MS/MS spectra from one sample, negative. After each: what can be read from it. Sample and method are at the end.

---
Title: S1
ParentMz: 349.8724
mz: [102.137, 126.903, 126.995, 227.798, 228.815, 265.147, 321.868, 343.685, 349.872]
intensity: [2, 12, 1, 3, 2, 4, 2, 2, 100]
Likely inorganic or metal-containing ion. RT 10.8 min. Collision energy 25.

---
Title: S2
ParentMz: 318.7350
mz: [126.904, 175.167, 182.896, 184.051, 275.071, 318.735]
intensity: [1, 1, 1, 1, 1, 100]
Likely inorganic or metal-containing ion. A better scan would help confirm this. RT 10.8 min. Collision energy 25.

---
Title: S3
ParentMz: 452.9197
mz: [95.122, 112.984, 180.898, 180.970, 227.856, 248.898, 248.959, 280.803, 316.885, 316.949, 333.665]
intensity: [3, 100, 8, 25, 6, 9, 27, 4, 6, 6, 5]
Likely inorganic or metal-containing ion. RT 10.8 min. Collision energy 25.

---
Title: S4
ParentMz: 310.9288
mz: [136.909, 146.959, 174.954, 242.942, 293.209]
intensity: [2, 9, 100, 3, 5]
Likely inorganic or metal-containing ion. RT 10.8 min. Collision energy 25.

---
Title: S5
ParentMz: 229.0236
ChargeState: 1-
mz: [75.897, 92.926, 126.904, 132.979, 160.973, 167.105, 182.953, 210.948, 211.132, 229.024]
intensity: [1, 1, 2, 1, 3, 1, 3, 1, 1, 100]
Likely inorganic or metal-containing ion. RT 10.8 min. Collision energy 25.

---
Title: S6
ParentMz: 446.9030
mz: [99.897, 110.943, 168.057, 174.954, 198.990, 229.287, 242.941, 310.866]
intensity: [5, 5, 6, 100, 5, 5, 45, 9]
Likely inorganic or metal-containing ion. RT 10.8 min. Collision energy 25.

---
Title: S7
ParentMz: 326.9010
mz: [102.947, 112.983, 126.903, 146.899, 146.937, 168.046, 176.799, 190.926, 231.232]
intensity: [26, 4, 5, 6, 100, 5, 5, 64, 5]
Likely inorganic or metal-containing ion. RT 10.8 min. Collision energy 25.

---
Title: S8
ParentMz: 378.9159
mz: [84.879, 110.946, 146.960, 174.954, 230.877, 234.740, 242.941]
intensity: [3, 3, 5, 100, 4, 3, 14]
Likely inorganic or metal-containing ion. RT 10.8 min. Collision energy 25.

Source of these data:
Sample origin: Mus musculus
Mass spectrometer: Thermo Q Exactive Plus Orbitrap
Method: negative mode, reversed phase C18
Genotype: wild type
Time: 16 weeks
Material: liver
Treatment: normal diet
Run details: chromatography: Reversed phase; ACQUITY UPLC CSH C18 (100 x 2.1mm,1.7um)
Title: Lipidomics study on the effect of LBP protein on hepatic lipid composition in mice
